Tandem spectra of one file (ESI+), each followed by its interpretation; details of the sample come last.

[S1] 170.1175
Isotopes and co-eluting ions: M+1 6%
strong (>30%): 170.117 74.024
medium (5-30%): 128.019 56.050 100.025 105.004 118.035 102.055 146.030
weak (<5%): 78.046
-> Best ion formula, uncertain: C9H16NO2+. Retention 0.8 min. Energy setting: 50.
Peaks: 56.050: C3H6N+; 74.024: C2H4NO2+ loss of C7H12; 78.046: C6H6+•; 102.055: C4H8NO2+ loss of C5H8; 170.117: C9H16NO2+ (precursor)

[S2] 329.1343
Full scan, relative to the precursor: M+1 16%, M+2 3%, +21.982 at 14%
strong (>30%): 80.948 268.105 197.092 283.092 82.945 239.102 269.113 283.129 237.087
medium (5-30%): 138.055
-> The ion is C14H21N2O7+. Retention 0.8 min. Energy setting: 50.

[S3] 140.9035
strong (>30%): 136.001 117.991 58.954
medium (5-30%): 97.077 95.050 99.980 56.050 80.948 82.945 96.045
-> No formula scored well. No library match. The spectrum may be mixed. Retention 0.8 min. Energy setting: 50.

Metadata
Acquired on: Thermo Q Exactive HF hybrid Orbitrap
Run type: pooled QC
This injection: material: Phytoplankton
Data set: Kīlauea lava fuels phytoplankton bloom in the North Pacific Ocean - study of particulate metabolites
Accession: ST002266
